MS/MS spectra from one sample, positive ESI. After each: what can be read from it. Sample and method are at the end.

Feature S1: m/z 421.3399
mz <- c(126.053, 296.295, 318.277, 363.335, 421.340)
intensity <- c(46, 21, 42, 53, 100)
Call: Likely pendecamaine, CCCCCCCCCCCCCCCC(=O)NCCC[N+](C)(C)CC(=O)[O-] or a close isomer (C23H46N2O3, [M+Na]+). Estimated probability 0.78. Retention time: 10.2 min.
Fragment ions: m/z 126.053 C4H9NNaO2+; m/z 296.295 C19H38NO+ loss of C4H8NNaO2; m/z 318.277 C19H37NNaO+ loss of C4H9NO2; m/z 363.335 C21H44N2NaO+ loss of C2H2O2; m/z 421.340 C23H46N2NaO3+ (precursor)
Structure candidates for C23H46N2O3 [M+Na]+, most likely first: pendecamaine, CCCCCCCCCCCCCCCC(=O)NCCC[N+](C)(C)CC(=O)[O-] (78%); none of these (22%)

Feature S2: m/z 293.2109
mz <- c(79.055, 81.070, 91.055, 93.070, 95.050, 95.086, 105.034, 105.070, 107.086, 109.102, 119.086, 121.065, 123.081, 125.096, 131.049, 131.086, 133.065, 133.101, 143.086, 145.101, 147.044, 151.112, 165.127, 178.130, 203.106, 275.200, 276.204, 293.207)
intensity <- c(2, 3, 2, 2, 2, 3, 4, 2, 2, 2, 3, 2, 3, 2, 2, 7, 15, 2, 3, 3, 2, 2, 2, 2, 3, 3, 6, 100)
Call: Fragments with one fitting formula: 165.127 C11H17O+, 133.101 C10H13+, 131.086 C10H11+, 125.096 C8H13O+, 123.081 C8H11O+, 121.065 C8H9O+, 119.086 C9H11+, 109.102 C8H13+, 107.086 C8H11+, 105.070 C8H9+, 95.086 C7H11+, 95.050 C6H7O+, 93.070 C7H9+, 91.055 C7H7+, 81.070 C6H9+, 79.055 C6H7+. Retention time: 9.7 min.

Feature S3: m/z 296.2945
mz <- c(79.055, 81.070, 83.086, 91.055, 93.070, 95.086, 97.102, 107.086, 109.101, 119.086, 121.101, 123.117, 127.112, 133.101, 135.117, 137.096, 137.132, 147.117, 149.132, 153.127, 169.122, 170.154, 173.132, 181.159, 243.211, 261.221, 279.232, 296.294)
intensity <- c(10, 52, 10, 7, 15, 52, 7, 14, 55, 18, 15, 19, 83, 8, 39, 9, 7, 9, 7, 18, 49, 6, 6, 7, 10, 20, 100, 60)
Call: Fragments with one fitting formula: 153.127 C10H17O+, 137.132 C10H17+, 127.112 C8H15O+, 123.117 C9H15+, 109.101 C8H13+, 97.102 C7H13+, 95.086 C7H11+, 93.070 C7H9+, 91.055 C7H7+, 83.086 C6H11+, 81.070 C6H9+, 79.055 C6H7+. Retention time: 10.2 min.

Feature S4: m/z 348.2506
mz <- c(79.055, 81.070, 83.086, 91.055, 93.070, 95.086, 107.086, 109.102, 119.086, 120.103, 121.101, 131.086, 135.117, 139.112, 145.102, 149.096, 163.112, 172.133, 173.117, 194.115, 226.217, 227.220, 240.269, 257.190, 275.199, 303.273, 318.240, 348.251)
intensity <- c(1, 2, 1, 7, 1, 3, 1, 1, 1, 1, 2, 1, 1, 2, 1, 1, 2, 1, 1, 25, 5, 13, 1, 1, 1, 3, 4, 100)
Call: Ion formula probably C19H35NNaO3+. Another ion of the same compound would help confirm this. Estimated probability 0.88. Retention time: 10.0 min.
Fragment ions: m/z 79.055 C6H7+; m/z 81.070 C6H9+; m/z 83.086 C6H11+; m/z 91.055 C7H7+; m/z 93.070 C7H9+; m/z 95.086 C7H11+; m/z 107.086 C8H11+; m/z 109.102 C8H13+; m/z 119.086 C9H11+; m/z 121.101 C9H13+; m/z 131.086 C10H11+; m/z 139.112 C9H15O+; m/z 149.096 C10H13O+ loss of C9H22NNaO2; m/z 163.112 C11H15O+ loss of C8H20NNaO2; m/z 172.133 C9H18NO2+ loss of C10H17NaO; m/z 194.115 C9H17NNaO2+ loss of C10H18O; m/z 226.217 C14H28NO+ loss of C5H7NaO2; m/z 275.199 C16H28NaO2+ loss of C3H7NO; m/z 348.251 C19H35NNaO3+ (precursor)

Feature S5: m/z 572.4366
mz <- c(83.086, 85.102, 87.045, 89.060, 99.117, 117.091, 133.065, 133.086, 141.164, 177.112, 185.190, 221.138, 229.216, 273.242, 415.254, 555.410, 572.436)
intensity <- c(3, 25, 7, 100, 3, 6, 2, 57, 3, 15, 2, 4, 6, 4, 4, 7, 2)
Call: [M+NH4]+ of C28H58O10; a weak lead is CCCCCCCCCCOCCOCCOCCOCCOCCOCCOCCOCCOCCO or something close to it. Likely class: Organooxygen compounds. Estimated probability 0.52. Retention time: 10.2 min.
Fragment ions: m/z 85.102 C6H13+; m/z 87.045 C4H7O2+; m/z 89.060 C4H9O2+; m/z 117.091 C6H13O2+; m/z 133.086 C6H13O3+; m/z 177.112 C8H17O4+; m/z 229.216 C14H29O2+; m/z 273.242 C16H33O3+; m/z 572.436 C28H62NO10+ (precursor)
Structure candidates for C28H58O10 [M+NH4]+, most likely first: CCCCCCCCCCOCCOCCOCCOCCOCCOCCOCCOCCOCCO (52%); CC(C)CCCCCCCOCCOCCOCCOCCOCCOCCOCCOCCOCCO (4%); none of these (44%)

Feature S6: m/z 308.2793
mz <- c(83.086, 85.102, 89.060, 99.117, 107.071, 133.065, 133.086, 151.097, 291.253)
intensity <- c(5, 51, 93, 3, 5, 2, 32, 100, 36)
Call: [M+NH4]+ of C16H34O4; a weak lead is 2-[2-(2-decoxyethoxy)ethoxy]ethanol, CCCCCCCCCCOCCOCCOCCO or something close to it. Estimated probability 0.56. Retention time: 10.1 min.
Fragment ions: m/z 83.086 C6H11+; m/z 85.102 C6H13+; m/z 107.071 C4H11O3+; m/z 151.097 C6H15O4+ loss of C10H23N; m/z 291.253 C16H35O4+ loss of NH3
Structure candidates for C16H34O4 [M+NH4]+, most likely first: 2-[2-(2-decoxyethoxy)ethoxy]ethanol, CCCCCCCCCCOCCOCCOCCO (56%); 2-[2-[2-(8-methylnonoxy)ethoxy]ethoxy]ethanol, CC(C)CCCCCCCOCCOCCOCCO (11%); none of these (33%)

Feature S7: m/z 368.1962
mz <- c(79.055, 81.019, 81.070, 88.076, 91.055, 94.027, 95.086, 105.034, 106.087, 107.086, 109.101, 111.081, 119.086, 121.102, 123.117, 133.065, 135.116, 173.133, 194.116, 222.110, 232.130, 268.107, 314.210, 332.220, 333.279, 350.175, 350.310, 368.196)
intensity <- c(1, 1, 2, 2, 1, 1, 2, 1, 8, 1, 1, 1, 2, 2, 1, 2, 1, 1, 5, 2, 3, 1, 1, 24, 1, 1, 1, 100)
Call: Precursor loses HCl to 332.220. Fragments with one fitting formula: 121.102 C9H13+, 119.086 C9H11+, 109.101 C8H13+, 106.087 C4H12NO2+, 95.086 C7H11+, 88.076 C4H10NO+, 81.070 C6H9+. Retention time: 9.8 min.

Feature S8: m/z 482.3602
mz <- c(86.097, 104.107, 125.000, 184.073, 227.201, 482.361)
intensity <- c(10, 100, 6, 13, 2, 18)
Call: Probably LPC O-16:0, C24H52NO6P, as [M+H]+. Estimated probability 0.84. Retention time: 10.4 min.
Fragment ions: m/z 86.097 C5H12N+; m/z 104.107 C5H14NO+; m/z 125.000 C2H6O4P+; m/z 184.073 C5H15NO4P+; m/z 482.361 C24H53NO6P+ (precursor)

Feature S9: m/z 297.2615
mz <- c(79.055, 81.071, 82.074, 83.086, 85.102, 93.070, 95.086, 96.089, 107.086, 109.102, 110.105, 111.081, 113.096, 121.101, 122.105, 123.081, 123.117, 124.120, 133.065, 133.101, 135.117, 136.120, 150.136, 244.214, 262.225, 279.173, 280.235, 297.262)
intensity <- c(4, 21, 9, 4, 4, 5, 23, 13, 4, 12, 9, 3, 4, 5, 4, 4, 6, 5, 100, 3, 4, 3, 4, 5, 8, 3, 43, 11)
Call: Ion formula probably C18H34NO2+. What was isolated is the M+1 isotope of that ion. Estimated probability 0.52. Retention time: 10.1 min.

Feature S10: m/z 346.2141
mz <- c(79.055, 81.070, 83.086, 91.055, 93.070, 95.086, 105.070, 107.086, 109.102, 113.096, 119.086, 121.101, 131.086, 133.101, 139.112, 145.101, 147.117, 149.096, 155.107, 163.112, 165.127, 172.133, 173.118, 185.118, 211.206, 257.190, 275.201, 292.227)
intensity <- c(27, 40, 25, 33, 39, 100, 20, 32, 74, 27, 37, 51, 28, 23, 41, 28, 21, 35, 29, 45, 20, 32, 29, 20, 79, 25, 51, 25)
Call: Fragments with one fitting formula: 173.118 C9H17O3+, 172.133 C9H18NO2+, 165.127 C11H17O+, 163.112 C11H15O+, 155.107 C9H15O2+, 149.096 C10H13O+, 147.117 C11H15+, 145.101 C11H13+, 139.112 C9H15O+, 133.101 C10H13+, 131.086 C10H11+, 121.101 C9H13+, 119.086 C9H11+, 113.096 C7H13O+, 109.102 C8H13+, 107.086 C8H11+, 105.070 C8H9+, 95.086 C7H11+, 93.070 C7H9+, 91.055 C7H7+, 83.086 C6H11+, 81.070 C6H9+, 79.055 C6H7+. Formula candidates: C17H33NO4P+ 0.13. Retention time: 10.0 min.

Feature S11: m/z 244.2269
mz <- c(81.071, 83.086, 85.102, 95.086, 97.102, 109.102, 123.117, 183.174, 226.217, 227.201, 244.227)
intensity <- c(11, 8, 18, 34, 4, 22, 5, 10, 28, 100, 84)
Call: [M+H]+ of C14H29NO2; a weak lead is N-lauroylethanolamine, CCCCCCCCCCCC(=O)NCCO or something close to it. Estimated probability 0.52. Retention time: 9.8 min.
Fragment ions: m/z 81.071 C6H9+ loss of C8H21NO2; m/z 83.086 C6H11+ loss of C8H19NO2; m/z 85.102 C6H13+ loss of C8H17NO2; m/z 95.086 C7H11+ loss of C7H19NO2; m/z 97.102 C7H13+ loss of C7H17NO2; m/z 109.102 C8H13+ loss of C6H17NO2; m/z 123.117 C9H15+ loss of C5H15NO2; m/z 183.174 C12H23O+ loss of C2H7NO; m/z 226.217 C14H28NO+ loss of H2O; m/z 227.201 C14H27O2+ loss of NH3; m/z 244.227 C14H30NO2+ (precursor)
Structure candidates for C14H29NO2 [M+H]+, most likely first: N-lauroylethanolamine, CCCCCCCCCCCC(=O)NCCO (52%); N-(3-hydroxypropyl)undecanamide, CCCCCCCCCCC(=O)NCCCO (11%); 2-aminoethyl dodecanoate, CCCCCCCCCCCC(=O)OCCN (5%); none of these (32%)

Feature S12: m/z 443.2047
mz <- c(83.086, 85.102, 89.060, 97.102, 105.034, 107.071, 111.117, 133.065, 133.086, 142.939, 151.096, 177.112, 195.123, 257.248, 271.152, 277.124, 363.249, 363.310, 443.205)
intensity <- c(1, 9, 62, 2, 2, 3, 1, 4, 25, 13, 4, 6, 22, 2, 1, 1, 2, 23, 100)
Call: Fragments with one fitting formula: 133.086 C6H13O3+, 107.071 C4H11O3+, 89.060 C4H9O2+, 85.102 C6H13+. Retention time: 10.3 min.

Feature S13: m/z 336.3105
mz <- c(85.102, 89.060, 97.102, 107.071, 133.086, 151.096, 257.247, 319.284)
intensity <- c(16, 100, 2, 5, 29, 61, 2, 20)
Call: Likely Triethylene Glycol Monododecyl Ether, CCCCCCCCCCCCOCCOCCOCCO or a close isomer (C18H38O4, [M+NH4]+). Estimated probability 0.72. Retention time: 10.3 min.
Fragment ions: m/z 85.102 C6H13+; m/z 107.071 C4H11O3+; m/z 151.096 C6H15O4+ loss of C12H27N; m/z 319.284 C18H39O4+ loss of NH3
Structure candidates for C18H38O4 [M+NH4]+, most likely first: Triethylene Glycol Monododecyl Ether, CCCCCCCCCCCCOCCOCCOCCO (72%); 2-[2-[2-(10-methylundecoxy)ethoxy]ethoxy]ethanol, CC(C)CCCCCCCCCOCCOCCOCCO (6%); 2-[2-[2-(3-methylundecoxy)ethoxy]ethoxy]ethanol, CCCCCCCCC(C)CCOCCOCCOCCO (5%); 2-[2-[2-(9-methylundecoxy)ethoxy]ethoxy]ethanol, CCC(C)CCCCCCCCOCCOCCOCCO (4%); 2-[2-[2-(5-methylundecoxy)ethoxy]ethoxy]ethanol, CCCCCCC(C)CCCCOCCOCCOCCO (3%); none of these (10%)

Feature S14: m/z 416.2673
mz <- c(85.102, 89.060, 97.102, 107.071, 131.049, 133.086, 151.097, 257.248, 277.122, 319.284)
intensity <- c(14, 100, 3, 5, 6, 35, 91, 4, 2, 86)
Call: Likely 2-[2-(2-dodecoxyethoxy)ethoxy]ethyl hydrogen sulfate, CCCCCCCCCCCCOCCOCCOCCOS(=O)(=O)O or a close isomer (C18H38O7S, [M+NH4]+). Likely class: Organic sulfuric acids and derivatives. Estimated probability 0.70. Retention time: 10.4 min.
Fragment ions: m/z 85.102 C6H13+; m/z 89.060 C4H9O2+; m/z 107.071 C4H11O3+; m/z 131.049 C9H7O+; m/z 133.086 C6H13O3+; m/z 151.097 C6H15O4+; m/z 257.248 C16H33O2+ loss of C2H9NO5S; m/z 319.284 C18H39O4+ loss of H3NO3S
Structure candidates for C18H38O7S [M+NH4]+, most likely first: 2-[2-(2-dodecoxyethoxy)ethoxy]ethyl hydrogen sulfate, CCCCCCCCCCCCOCCOCCOCCOS(=O)(=O)O (70%); none of these (30%)

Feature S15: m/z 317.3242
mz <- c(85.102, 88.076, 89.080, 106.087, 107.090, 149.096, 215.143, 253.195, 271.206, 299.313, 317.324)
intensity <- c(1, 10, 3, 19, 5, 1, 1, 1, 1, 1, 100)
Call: Composition C19H42NO2+; not identified further. What was isolated is the M+1 isotope of that ion. Estimated probability 0.97. Retention time: 10.0 min.

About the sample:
Source given for the study: environmental samples
Mass spectrometer: Q Exactive
Preparation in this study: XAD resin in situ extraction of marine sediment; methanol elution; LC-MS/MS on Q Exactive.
Sample: material: marine sediment; extract: XAD resin in situ extraction
Data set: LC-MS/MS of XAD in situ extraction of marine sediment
